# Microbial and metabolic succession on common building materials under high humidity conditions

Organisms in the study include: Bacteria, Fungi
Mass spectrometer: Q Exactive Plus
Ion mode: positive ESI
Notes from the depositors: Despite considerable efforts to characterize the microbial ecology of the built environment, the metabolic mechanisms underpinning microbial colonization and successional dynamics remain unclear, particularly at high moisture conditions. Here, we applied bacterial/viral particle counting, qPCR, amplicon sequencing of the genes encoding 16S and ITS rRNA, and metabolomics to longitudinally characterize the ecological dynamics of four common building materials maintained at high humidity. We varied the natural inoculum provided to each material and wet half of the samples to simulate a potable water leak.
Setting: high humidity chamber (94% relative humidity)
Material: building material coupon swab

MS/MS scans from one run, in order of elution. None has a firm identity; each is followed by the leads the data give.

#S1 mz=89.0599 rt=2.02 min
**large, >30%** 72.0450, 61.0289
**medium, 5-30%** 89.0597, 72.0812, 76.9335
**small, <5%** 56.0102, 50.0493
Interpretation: Ion formula C4H9O2+; adduct and structure open. A better scan would help confirm this. Some main peaks are unassigned, so the spectrum may be mixed.

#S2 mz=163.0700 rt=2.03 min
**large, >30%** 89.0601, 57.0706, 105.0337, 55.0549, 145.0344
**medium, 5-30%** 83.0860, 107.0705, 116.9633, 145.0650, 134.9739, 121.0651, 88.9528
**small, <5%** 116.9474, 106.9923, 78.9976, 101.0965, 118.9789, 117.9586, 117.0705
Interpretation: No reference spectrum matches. No formula scored well. Low-mass fragments fit 107.0705 C4H11O3+, 89.0601 C4H9O2+. Possible markers: 89.0601 (polyethylene glycol unit).

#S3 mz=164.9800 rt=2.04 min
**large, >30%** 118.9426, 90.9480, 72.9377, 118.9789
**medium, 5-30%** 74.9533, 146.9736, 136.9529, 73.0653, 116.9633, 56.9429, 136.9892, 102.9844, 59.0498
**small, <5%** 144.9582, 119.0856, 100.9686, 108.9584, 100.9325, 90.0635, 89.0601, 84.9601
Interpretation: Likely inorganic or metal-containing ion. (p = 0.80)

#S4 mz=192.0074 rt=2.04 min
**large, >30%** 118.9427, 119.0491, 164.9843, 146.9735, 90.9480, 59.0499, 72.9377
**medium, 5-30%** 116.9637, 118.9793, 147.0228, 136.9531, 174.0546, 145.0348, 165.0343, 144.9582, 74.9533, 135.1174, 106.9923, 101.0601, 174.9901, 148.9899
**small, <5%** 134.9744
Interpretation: Likely inorganic or metal-containing ion. (p = 0.80)

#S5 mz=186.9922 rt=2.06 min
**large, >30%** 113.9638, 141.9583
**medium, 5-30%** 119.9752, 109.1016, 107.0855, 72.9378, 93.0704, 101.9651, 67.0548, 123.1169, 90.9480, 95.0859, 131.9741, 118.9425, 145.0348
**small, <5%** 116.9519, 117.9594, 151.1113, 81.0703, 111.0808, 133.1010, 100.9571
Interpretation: Likely inorganic or metal-containing ion. (p = 0.80)

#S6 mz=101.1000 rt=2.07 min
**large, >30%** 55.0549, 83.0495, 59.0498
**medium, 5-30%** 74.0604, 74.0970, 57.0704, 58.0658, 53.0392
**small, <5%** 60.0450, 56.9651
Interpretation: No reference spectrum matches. No formula scored well.

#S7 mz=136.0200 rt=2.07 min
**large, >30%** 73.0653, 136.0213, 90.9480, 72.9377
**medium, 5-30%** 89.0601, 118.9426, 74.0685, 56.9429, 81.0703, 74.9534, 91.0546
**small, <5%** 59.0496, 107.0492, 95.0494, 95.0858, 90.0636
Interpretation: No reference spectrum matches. No formula scored well.

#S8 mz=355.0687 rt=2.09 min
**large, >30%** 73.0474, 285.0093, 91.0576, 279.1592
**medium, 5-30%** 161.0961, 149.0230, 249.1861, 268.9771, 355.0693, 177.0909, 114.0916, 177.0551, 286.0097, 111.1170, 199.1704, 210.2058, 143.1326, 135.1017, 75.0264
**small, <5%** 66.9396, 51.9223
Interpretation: Likely siloxane background ion. (p = 0.95)

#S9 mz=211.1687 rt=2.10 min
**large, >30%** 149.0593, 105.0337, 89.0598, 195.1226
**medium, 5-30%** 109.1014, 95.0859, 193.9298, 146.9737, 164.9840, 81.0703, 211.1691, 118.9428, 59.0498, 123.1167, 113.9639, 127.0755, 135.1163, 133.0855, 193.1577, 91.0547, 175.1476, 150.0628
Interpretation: Assigned ions: 109.1014 C8H13+, 95.0859 C7H11+. C13H23O2+; most likely C13H22O2 as [M+H]+. No structure assigned. Some main peaks are unassigned, so the spectrum may be mixed.

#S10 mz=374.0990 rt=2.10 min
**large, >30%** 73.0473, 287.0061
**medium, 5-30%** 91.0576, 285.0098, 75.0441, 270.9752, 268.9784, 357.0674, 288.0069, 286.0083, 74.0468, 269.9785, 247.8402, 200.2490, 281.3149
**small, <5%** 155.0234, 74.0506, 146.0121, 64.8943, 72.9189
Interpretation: Likely metal adduct ion. (p = 0.53)

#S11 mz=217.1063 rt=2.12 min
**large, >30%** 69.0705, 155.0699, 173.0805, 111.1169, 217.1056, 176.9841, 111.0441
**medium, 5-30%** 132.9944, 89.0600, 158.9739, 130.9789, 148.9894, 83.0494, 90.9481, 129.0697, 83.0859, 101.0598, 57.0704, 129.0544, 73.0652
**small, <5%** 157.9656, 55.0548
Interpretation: C10H17O5+; most likely C10H16O5 as [M+H]+. No structure assigned. (p = 0.87).
Candidates, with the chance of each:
  Lactone G (AA-DEG), O=C1CCCCC(=O)OCCOCCO1 as [M+H]+ 0.30
  bis(2-hydroxyethyl) hexanedioate, O=C(CCCCC(=O)OCCO)OCCO as [M+H-H2O]+ 0.10
  6-[2-(2-hydroxyethoxy)ethoxy]-6-oxohexanoic acid, O=C(O)CCCCC(=O)OCCOCCO as [M+H-H2O]+ 0.03
  none of these 0.57

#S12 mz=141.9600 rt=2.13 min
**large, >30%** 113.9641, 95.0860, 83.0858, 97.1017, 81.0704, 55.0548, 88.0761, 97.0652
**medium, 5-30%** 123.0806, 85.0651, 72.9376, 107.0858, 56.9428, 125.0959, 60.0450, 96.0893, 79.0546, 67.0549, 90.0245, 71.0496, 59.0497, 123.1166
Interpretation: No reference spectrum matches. No formula scored well.

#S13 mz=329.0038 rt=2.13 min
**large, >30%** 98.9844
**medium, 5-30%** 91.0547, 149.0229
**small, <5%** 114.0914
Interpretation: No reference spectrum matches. Formula candidates: C12H10O9P+ (score 0.58, explains 67%). The first would be C12H9O9P as [M+H]+. Low-mass fragments fit 91.0547 C7H7+. Possible markers: 91.0547 (benzyl or tropylium).

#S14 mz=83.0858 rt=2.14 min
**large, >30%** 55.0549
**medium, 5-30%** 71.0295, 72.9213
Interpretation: Ion formula probably C6H11+. (p = 0.61)

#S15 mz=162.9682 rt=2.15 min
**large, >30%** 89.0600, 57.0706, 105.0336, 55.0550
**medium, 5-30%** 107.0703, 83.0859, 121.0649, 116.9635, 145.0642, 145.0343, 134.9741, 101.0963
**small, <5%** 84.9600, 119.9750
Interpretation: Likely inorganic or metal-containing ion. A better scan would help confirm this. (p = 0.78)

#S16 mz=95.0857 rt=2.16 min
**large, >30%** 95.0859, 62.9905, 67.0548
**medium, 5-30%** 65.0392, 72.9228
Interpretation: Ion formula probably C7H11+. A better scan would help confirm this.

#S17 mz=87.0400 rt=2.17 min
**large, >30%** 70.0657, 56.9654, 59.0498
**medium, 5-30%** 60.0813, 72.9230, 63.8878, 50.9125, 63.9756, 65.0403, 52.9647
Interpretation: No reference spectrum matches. No formula scored well.

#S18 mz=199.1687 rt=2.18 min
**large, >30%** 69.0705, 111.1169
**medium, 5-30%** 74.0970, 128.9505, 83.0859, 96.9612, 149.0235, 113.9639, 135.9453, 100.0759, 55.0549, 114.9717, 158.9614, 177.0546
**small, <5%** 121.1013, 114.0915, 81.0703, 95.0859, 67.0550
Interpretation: Assigned ions: 111.1169 C8H15+, 83.0859 C6H11+, 69.0705 C5H9+, 55.0549 C4H7+. C12H23O2+; most likely C12H22O2 as [M+H]+. No structure assigned. (p = 0.88)

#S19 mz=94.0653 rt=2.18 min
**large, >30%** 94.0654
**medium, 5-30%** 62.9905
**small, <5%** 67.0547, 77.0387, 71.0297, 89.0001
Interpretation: Peaks explained: 77.0387 C6H5+, 67.0547 C5H7+. Ion formula probably C6H8N+.

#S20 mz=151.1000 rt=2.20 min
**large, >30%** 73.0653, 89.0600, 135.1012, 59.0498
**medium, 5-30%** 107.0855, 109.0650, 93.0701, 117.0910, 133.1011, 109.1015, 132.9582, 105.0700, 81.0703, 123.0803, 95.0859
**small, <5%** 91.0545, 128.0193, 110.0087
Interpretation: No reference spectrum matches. No formula scored well. Low-mass fragments fit 109.1015 C8H13+, 109.0650 C7H9O+, 107.0855 C8H11+, 105.0700 C8H9+, 95.0859 C7H11+, 93.0701 C7H9+, 81.0703 C6H9+.

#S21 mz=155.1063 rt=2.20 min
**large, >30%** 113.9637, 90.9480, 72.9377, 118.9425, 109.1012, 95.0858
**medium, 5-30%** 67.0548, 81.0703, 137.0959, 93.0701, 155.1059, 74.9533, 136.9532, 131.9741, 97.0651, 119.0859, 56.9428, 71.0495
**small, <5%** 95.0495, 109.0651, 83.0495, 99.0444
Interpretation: C9H15O2+; most likely C9H14O2 as [M+H]+. No structure assigned. Some main peaks are unassigned, so the spectrum may be mixed.

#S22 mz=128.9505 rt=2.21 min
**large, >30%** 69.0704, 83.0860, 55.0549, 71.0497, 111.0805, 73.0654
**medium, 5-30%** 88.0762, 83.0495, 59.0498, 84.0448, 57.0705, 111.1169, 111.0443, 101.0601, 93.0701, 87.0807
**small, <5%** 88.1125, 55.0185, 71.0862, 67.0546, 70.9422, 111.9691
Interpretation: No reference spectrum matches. No formula scored well.
